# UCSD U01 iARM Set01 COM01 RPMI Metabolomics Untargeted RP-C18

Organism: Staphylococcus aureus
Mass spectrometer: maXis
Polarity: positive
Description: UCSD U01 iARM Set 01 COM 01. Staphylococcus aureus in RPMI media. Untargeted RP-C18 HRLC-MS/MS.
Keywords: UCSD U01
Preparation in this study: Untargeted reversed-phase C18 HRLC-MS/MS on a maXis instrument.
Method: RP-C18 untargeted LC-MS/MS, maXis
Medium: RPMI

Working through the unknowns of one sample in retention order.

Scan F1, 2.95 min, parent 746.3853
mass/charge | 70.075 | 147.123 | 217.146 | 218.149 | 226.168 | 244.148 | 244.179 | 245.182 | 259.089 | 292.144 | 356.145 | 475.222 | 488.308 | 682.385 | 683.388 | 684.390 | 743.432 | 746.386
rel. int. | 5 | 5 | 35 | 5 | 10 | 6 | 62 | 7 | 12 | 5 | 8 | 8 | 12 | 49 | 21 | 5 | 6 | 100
Small ions: 147.123 C5H15N4O+.

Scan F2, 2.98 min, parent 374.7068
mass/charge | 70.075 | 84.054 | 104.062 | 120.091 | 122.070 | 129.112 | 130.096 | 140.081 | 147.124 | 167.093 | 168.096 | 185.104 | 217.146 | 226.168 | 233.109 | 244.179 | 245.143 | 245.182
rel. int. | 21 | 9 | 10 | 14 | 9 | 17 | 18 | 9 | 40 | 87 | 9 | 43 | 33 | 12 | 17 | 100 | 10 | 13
Small ions: 147.124 C5H15N4O+, 129.112 C5H13N4+.

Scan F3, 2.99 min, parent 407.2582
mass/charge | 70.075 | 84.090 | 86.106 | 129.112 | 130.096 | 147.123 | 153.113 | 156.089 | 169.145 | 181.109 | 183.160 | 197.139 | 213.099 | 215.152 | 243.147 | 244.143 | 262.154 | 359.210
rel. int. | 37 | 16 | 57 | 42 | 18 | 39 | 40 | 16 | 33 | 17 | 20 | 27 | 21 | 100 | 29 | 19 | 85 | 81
Small ions: 130.096 C5H12N3O+.

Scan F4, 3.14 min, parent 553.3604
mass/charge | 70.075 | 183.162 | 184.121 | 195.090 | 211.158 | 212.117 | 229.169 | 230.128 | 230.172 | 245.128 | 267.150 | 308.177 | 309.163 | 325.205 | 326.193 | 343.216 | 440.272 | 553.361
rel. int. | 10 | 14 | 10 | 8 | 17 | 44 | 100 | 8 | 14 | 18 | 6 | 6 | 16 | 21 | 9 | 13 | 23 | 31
Formula candidates: C28H49N4O7+ (93% of fragment height).

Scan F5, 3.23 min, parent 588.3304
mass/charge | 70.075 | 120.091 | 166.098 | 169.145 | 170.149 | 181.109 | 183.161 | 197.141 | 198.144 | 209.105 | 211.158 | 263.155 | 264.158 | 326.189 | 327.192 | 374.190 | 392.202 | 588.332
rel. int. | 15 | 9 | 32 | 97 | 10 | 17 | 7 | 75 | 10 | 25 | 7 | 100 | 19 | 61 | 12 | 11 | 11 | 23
Formula candidates: C31H46N3O8+ (89% of fragment height).

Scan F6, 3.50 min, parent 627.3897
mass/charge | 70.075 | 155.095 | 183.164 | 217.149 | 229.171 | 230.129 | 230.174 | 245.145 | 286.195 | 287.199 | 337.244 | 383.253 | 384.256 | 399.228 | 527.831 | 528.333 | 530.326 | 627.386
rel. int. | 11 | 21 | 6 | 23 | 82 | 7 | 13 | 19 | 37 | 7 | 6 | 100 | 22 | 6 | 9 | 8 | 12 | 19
No confident match or formula.

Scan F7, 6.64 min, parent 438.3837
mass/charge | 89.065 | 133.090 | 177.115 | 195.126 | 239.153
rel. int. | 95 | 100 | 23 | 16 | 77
Best ion formula, uncertain: C23H52NO6+.
